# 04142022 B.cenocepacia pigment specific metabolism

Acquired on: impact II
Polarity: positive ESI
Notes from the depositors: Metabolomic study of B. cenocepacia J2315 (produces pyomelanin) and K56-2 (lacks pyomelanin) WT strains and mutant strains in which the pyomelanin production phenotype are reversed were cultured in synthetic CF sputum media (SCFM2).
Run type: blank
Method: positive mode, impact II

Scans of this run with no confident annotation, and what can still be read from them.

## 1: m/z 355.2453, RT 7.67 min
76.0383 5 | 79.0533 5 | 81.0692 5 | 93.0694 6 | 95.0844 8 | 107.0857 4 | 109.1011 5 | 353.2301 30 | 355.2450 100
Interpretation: Small ions: 109.1011 C8H13+, 107.0857 C8H11+, 95.0844 C7H11+, 93.0694 C7H9+, 81.0692 C6H9+, 79.0533 C6H7+, 76.0383 C2H6NO2+.

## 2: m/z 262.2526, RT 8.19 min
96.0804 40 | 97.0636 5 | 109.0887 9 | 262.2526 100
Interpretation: Tentative composition C18H32N+. This ion alone may not settle the call. (p = 0.75)

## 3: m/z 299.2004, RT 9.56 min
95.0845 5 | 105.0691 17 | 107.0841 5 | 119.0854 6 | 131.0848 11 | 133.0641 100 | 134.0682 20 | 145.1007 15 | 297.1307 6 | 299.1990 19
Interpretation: C20H27O2+; most likely C20H26O2 as [M+H]+. No structure assigned. (p = 0.80).
Structure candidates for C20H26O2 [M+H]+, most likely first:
- Cyclodiol, CC12CCC3c4ccc(O)cc4CCC3C13CCC2(O)CC3: 0.08
- C#CC1CC2C(=CC1=O)CCC1C2CCC2(C)C(O)CCC12: 0.07
- 4-oxoretinal, CC(C=CC=C(C)C=CC1=C(C)C(=O)CCC1(C)C)=CC=O: 0.06
- other: 0.79

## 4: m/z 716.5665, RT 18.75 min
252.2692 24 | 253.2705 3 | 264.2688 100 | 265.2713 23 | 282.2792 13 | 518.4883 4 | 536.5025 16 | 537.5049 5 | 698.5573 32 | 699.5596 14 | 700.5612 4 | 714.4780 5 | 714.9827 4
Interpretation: Precursor loses C6H12O6 to 536.5025. Composition C40H78NO9+; not identified further. A better scan would help confirm this.

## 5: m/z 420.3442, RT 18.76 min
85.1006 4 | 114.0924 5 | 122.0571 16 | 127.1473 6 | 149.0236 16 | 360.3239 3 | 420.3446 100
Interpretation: Small ions: 127.1473 C9H19+, 85.1006 C6H13+.

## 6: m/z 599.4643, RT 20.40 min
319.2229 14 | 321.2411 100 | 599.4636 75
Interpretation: Tentative composition C36H64NaO5+. (p = 0.73)
